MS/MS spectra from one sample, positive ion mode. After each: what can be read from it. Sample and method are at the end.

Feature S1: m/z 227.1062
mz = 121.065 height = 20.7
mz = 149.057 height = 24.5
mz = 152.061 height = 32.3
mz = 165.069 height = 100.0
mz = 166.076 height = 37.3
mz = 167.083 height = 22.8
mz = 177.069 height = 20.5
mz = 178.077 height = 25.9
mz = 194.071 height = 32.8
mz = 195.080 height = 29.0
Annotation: Tentatively Pinosylvin methyl ether, COc1cc(O)cc(C=Cc2ccccc2)c1 (C15H14O2, [M+H]+). It comes off at 186 s.
Peak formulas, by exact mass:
- 152.061 C12H8+•
- 165.069 C13H9+ loss of C2H6O2
- 166.076 C13H10+•
- 177.069 C14H9+ loss of CH6O2
- 178.077 C14H10+•
- 194.071 C14H10O+•
- 195.080 C14H11O+ loss of CH4O
Structure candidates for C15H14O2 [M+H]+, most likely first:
- Pinosylvin methyl ether, COc1cc(O)cc(C=Cc2ccccc2)c1: 61%
- 5-methoxy-2-[(E)-2-phenylethenyl]phenol, COc1ccc(C=Cc2ccccc2)c(O)c1: 6%
- other: 33%

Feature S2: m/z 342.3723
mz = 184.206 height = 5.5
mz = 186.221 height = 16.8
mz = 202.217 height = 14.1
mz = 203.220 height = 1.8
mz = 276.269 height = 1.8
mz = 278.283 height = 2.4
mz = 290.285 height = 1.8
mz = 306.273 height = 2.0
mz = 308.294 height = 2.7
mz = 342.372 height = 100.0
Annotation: Tentative composition C22H48NO+. Likely class: Organonitrogen compounds. It comes off at 188 s.
Peak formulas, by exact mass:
- 186.221 C12H28N+
- 202.217 C12H28NO+
- 342.372 C22H48NO+ (precursor)

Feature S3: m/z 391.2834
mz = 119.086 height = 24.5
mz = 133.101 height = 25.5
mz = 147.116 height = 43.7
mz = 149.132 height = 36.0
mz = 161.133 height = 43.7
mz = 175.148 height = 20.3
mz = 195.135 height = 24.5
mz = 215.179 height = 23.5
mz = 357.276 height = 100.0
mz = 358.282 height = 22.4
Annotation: Composition C24H39O4+; not identified further. Likely class: Steroids and steroid derivatives. It comes off at 189 s.
Peak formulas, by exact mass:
- 119.086 C9H11+
- 133.101 C10H13+
- 147.116 C11H15+
- 149.132 C11H17+
- 161.133 C12H17+
- 175.148 C13H19+
- 215.179 C16H23+
Structure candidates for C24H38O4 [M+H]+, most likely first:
- 3beta,19-Dihydroxychol-5-en-24-oic Acid, CC(CCC(=O)O)C1CCC2C3CC=C4CC(O)CCC4(CO)C3CCC12C: 9%
- 3beta,6beta-Dihydroxychol-4-en-24-oic Acid, CC(CCC(=O)O)C1CCC2C3CC(O)C4=CC(O)CCC4(C)C3CCC12C: 8%
- 3beta,7alpha-Dihydroxychol-4-en-24-oic Acid, CC(CCC(=O)O)C1CCC2C3C(O)CC4=CC(O)CCC4(C)C3CCC12C: 8%
- 1alpha-Hydroxy-3-oxo-5beta-cholan-24-oic Acid, CC(CCC(=O)O)C1CCC2C3CCC4CC(=O)CC(O)C4(C)C3CCC12C: 4%
- other: 71%

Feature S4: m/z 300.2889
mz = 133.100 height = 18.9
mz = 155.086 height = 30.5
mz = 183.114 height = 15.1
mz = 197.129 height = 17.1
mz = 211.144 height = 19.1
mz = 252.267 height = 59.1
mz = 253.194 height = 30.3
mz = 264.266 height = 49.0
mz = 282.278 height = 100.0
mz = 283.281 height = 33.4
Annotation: Composition C18H38NO2+; not identified further. It comes off at 190 s.

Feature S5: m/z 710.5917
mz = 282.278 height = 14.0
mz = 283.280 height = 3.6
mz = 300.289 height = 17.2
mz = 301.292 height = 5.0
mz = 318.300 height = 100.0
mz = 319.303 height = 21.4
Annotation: Ranked ion formulas (unconfirmed): C42H80NO7+ (score 0.73, explains 63%). The first would be C42H79NO7 as [M+H]+. Assuming C42H80NO7+: fragments: 318.300 C18H40NO3+, 300.289 C18H38NO2+, 282.278 C18H36NO+. It comes off at 192 s.

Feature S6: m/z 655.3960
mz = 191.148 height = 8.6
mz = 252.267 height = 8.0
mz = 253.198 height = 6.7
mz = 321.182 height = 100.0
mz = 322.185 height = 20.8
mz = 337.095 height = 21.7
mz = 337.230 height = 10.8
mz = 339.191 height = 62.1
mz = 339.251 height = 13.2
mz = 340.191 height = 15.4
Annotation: Tentative composition C40H56NaO6+. A better scan would help confirm this. It comes off at 203 s.
Peak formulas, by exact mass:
- 339.191 C20H28NaO3+
- 339.251 C20H35O4+

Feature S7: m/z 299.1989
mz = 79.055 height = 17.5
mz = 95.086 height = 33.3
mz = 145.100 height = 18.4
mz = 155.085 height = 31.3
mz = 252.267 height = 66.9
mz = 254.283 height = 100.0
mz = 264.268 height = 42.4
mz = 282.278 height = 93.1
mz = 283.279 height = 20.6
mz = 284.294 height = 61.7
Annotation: Tentative composition C20H27O2+. A better scan would help confirm this. Some main peaks are unassigned, so the spectrum may be mixed. It comes off at 206 s.

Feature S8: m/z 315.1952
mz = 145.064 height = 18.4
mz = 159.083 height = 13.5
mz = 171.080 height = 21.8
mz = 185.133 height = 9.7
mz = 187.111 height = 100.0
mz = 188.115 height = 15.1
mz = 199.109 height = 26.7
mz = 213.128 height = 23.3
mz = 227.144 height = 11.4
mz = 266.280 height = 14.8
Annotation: Likely CC(C)c1ccc2c(c1)C(=O)CC1C(C)(C(=O)O)CCCC21C or a close isomer (C20H26O3, [M+H]+). Likely class: Prenol lipids. It comes off at 211 s.
Peak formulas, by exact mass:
- 145.064 C10H9O+
- 171.080 C12H11O+
- 187.111 C13H15O+
Structure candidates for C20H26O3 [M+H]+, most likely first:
- CC(C)c1ccc2c(c1)C(=O)CC1C(C)(C(=O)O)CCCC21C: 47%
- CCc1c(C)ccc2c1C(=O)CC1C(C)(C(=O)O)CCCC21C: 3%
- other: 50%

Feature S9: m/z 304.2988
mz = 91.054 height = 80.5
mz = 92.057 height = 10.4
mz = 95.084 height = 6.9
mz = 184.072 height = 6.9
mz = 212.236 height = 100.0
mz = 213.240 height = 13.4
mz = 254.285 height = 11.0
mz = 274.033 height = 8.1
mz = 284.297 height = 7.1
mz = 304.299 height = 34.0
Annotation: Composition C21H38N+; not identified further. A better scan would help confirm this. It comes off at 216 s.
Peak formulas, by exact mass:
- 91.054 C7H7+
- 95.084 C7H11+
- 212.236 C14H30N+ loss of C7H8
- 304.299 C21H38N+ (precursor)

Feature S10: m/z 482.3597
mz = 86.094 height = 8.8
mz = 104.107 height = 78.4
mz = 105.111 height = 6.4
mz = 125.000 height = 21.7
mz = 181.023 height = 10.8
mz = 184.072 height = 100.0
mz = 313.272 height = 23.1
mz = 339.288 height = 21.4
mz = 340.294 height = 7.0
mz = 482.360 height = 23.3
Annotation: Probably LPC O-16:0, C24H52NO6P, as [M+H]+. It comes off at 222 s.
Peak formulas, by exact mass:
- 104.107 C5H14NO+
- 125.000 C2H6O4P+
- 184.072 C5H15NO4P+
- 313.272 C19H37O3+
- 339.288 C21H39O3+
- 482.360 C24H53NO6P+ (precursor)

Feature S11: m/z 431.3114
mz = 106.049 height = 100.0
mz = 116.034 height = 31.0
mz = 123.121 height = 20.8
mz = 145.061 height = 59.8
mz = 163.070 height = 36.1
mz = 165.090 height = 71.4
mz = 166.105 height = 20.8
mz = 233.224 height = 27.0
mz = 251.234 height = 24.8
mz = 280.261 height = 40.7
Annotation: Ion C22H43N2O6+, likely [M+H]+ of C22H42N2O6; structure open. A better scan would help confirm this. It comes off at 222 s.
Peak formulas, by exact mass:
- 106.049 C3H8NO3+
- 116.034 C4H6NO3+
- 145.061 C5H9N2O3+
- 163.070 C5H11N2O4+
- 165.090 C10H13O2+
- 280.261 C18H34NO+
Structure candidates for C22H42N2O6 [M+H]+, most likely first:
- N-3-hydroxy-13-methyl-hexadecanoyl glycyl-serine, CC(C)CCCCCCCCCCCC(O)CC(=O)NCC(=O)NC(CO)C(=O)O: 30%
- CCCC(C)CCCCCCCCCC(O)CC(=O)NCC(=O)NC(CO)C(=O)O: 6%
- CCCCCCCCCCCCCCC(O)CC(=O)NCC(=O)NC(CO)C(=O)O (in silico): 6%
- other: 58%

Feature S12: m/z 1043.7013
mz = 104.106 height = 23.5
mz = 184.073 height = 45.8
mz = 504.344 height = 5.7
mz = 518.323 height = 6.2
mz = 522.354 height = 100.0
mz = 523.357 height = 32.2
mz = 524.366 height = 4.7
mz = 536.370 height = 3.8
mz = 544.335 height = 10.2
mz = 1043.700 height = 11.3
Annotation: Composition C52H105N2O14P2+; not identified further. Some main peaks are unassigned, so the spectrum may be mixed. It comes off at 228 s.

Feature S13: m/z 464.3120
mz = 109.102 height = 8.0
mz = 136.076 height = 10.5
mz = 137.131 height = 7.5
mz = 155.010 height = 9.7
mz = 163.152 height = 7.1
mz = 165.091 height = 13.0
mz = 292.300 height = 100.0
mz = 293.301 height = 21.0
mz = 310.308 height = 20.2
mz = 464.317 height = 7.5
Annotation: Probably LPE O-18:2, C23H46NO6P, as [M+H]+. It comes off at 233 s.
Peak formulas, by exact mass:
- 137.131 C10H17+
- 155.010 C3H8O5P+
- 292.300 C20H38N+
- 464.317 C23H47NO6P+ (precursor)

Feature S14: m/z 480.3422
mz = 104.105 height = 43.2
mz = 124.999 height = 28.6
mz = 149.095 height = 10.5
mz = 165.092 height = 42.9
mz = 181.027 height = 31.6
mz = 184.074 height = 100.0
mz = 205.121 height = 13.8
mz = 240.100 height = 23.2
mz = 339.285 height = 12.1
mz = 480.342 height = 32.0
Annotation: Composition C24H51NO6P+; not identified further. A better scan would help confirm this. It comes off at 234 s.

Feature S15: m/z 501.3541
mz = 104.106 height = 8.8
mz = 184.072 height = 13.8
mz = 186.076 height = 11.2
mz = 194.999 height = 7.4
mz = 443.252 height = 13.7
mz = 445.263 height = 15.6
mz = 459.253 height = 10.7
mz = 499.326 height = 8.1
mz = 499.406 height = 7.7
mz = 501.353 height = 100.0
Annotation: By mass alone: 104.106 C5H14NO+. Commonly read as 104.106 (choline), though other structures fit. It comes off at 235 s.

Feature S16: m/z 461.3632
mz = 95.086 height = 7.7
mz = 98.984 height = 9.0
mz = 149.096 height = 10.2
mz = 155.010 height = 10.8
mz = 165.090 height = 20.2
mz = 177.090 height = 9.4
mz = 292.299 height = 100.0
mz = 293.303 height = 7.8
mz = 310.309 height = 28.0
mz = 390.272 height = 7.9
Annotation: Tentative composition C29H49O4+. A better scan would help confirm this. It comes off at 235 s.

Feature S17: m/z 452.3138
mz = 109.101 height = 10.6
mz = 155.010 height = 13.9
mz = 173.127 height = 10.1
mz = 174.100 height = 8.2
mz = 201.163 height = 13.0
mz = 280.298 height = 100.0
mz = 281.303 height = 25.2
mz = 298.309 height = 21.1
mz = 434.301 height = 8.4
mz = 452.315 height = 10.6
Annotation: Tentative composition C22H47NO6P+. A better scan would help confirm this. It comes off at 239 s.
Peak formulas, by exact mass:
- 109.101 C8H13+
- 155.010 C3H8O5P+
- 201.163 C15H21+
- 280.298 C19H38N+
- 298.309 C19H40NO+
- 434.301 C22H45NO5P+ loss of H2O
- 452.315 C22H47NO6P+ (precursor)

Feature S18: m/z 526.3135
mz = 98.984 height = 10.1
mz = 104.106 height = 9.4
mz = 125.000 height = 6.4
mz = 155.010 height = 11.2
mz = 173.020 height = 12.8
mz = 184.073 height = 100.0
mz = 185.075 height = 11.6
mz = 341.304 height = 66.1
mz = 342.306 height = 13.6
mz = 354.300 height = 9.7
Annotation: A weak lead: LPS 18:0, C24H48NO9P, [M+H]+. It comes off at 242 s.
Peak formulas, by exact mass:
- 98.984 H4O4P+
- 104.106 C5H14NO+
- 125.000 C2H6O4P+
- 155.010 C3H8O5P+
- 173.020 C3H10O6P+
- 184.073 C5H15NO4P+
- 341.304 C21H41O3+

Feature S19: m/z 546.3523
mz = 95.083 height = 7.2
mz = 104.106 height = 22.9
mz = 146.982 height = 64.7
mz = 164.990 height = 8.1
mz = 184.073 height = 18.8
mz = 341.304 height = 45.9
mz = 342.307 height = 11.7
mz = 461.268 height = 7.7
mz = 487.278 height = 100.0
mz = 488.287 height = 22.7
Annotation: A weak lead: LPC 18:0, C26H54NO7P, [M+Na]+. It comes off at 249 s.
Peak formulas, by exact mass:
- 104.106 C5H14NO+
- 341.304 C21H41O3+
- 487.278 C23H45NaO7P+ loss of C3H9N

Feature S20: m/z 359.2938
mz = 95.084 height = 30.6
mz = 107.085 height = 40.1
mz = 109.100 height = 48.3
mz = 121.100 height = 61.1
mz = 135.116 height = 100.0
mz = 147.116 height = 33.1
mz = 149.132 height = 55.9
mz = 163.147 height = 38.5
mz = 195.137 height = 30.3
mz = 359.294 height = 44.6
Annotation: Tentatively Lithocholic acid, CC(CCC(=O)O)C1CCC2C3CCC4CC(O)CCC4(C)C3CCC12C (C24H40O3, [M+H-H2O]+). It comes off at 252 s.
Peak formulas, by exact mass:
- 95.084 C7H11+
- 107.085 C8H11+
- 109.100 C8H13+
- 121.100 C9H13+
- 135.116 C10H15+
- 147.116 C11H15+
- 149.132 C11H17+
- 163.147 C12H19+
- 195.137 C12H19O2+
- 359.294 C24H39O2+ (precursor)
Structure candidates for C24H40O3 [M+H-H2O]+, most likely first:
- Lithocholic acid, CC(CCC(=O)O)C1CCC2C3CCC4CC(O)CCC4(C)C3CCC12C: 59%
- CC(CCC(=O)O)C1CCC2C3CCC4CCCC(O)C4(C)C3CCC12C: 4%
- 7alpha-Hydroxy-5beta-cholan-24-oic Acid, CC(CCC(=O)O)C1CCC2C3C(O)CC4CCCCC4(C)C3CCC12C: 3%
- other: 34%

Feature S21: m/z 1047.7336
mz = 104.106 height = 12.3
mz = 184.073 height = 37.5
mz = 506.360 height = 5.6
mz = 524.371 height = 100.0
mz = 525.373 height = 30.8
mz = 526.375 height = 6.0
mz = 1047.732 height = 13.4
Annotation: Composition C52H109N2O14P2+; not identified further. Some main peaks are unassigned, so the spectrum may be mixed. It comes off at 253 s.

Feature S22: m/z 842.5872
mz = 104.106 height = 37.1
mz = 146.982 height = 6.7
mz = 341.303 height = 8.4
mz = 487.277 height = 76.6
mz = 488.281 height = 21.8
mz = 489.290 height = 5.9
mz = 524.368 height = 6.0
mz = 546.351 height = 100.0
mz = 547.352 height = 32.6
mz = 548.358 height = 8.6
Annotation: Tentative composition C46H85NO10P+. A better scan would help confirm this. It comes off at 256 s.
Peak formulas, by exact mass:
- 104.106 C5H14NO+
- 341.303 C21H41O3+
- 524.368 C26H55NO7P+
- 546.351 C28H53NO7P+

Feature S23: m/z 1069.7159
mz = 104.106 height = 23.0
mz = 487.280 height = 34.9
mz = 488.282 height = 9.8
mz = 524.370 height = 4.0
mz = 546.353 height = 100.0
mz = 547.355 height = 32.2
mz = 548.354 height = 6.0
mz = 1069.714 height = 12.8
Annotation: Composition C52H108N2NaO14P2+; not identified further. Some main peaks are unassigned, so the spectrum may be mixed. It comes off at 256 s.

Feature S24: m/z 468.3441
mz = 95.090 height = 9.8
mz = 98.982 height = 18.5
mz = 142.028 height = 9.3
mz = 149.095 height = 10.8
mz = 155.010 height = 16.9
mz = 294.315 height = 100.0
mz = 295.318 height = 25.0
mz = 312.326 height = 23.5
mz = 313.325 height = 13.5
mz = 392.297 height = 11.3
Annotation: Ion C23H51NO6P+, likely [M+H]+ of C23H50NO6P; structure open. It comes off at 258 s.
Peak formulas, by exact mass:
- 149.095 C10H13O+
- 155.010 C3H8O5P+
- 294.315 C20H40N+

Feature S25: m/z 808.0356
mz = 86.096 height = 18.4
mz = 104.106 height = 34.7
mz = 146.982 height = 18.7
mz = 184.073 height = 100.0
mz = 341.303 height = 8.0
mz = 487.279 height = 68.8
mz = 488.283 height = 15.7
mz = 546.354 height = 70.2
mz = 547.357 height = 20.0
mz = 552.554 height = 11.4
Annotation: By mass alone: 104.106 C5H14NO+, 86.096 C5H12N+. Commonly read as 104.106 (choline), though other structures fit. It comes off at 258 s.

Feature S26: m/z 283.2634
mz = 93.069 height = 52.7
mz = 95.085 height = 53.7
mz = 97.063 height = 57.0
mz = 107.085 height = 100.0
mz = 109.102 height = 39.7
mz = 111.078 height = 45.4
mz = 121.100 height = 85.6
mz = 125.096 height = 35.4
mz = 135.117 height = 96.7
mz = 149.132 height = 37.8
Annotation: Ion C18H35O2+, likely [M+H]+ of C18H34O2; structure open. It comes off at 266 s.
Peak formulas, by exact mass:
- 93.069 C7H9+
- 95.085 C7H11+
- 107.085 C8H11+
- 121.100 C9H13+
- 125.096 C8H13O+
- 135.117 C10H15+
- 149.132 C11H17+

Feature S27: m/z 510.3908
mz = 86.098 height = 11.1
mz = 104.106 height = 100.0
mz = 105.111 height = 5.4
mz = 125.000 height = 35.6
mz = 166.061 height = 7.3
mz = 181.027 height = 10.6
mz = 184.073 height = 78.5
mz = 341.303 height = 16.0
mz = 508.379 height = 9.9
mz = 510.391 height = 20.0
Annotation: Probably LPC O-18:0, C26H56NO6P, as [M+H]+. It comes off at 271 s.
Peak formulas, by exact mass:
- 104.106 C5H14NO+
- 125.000 C2H6O4P+
- 184.073 C5H15NO4P+
- 341.303 C21H41O3+
- 510.391 C26H57NO6P+ (precursor)

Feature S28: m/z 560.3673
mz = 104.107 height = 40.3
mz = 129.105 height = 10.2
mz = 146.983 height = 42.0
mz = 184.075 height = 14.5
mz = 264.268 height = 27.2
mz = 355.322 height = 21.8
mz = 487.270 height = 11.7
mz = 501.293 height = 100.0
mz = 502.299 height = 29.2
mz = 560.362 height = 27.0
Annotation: A weak lead: PC O-19:0, C27H56NO7P, [M+Na]+. It comes off at 271 s.
Peak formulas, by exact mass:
- 104.107 C5H14NO+
- 146.983 C4H4O4P+
- 184.075 C12H10NO+
- 264.268 C18H34N+
- 355.322 C25H41N+•
- 501.293 C24H47NaO7P+ loss of C3H9N
- 560.362 C27H56NNaO7P+ (precursor)

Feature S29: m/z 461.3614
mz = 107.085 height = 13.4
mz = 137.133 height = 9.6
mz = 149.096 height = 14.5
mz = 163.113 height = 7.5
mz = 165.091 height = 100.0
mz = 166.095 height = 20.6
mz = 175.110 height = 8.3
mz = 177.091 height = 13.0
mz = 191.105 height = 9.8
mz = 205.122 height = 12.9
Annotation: Ion C29H49O4+, likely [M+H]+ of C29H48O4; structure open. A better scan would help confirm this. It comes off at 275 s.
Peak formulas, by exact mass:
- 107.085 C8H11+
- 137.133 C10H17+
- 149.096 C10H13O+
- 165.091 C10H13O2+
- 191.105 C12H15O2+
- 205.122 C13H17O2+
Structure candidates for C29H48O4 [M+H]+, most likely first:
- 13'-carboxy-alpha-tocopherol, Cc1c(C)c2c(c(C)c1O)CCC(C)(CCCC(C)CCCC(C)CCCC(C)C(=O)O)O2: 33%
- other: 67%

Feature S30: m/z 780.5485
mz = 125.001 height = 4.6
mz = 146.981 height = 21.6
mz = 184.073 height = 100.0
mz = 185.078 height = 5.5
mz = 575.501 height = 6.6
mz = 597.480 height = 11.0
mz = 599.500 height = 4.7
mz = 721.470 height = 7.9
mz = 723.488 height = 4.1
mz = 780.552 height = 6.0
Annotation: Tentative composition C42H80NNaO8P+. Likely class: Glycerophospholipids. It comes off at 279 s.
Peak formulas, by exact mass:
- 146.981 C2H5NaO4P+
- 575.501 C37H67O4+
- 723.488 C39H73NaO8P+ loss of C3H7N
- 780.552 C42H80NNaO8P+ (precursor)

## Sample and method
Organism or sample type: Mus musculus
Acquired on: impact
Genotype: ApoE knockout
Material: feces
Dataset: ApoE-Knockout Mice Hypoxia Antibiotics
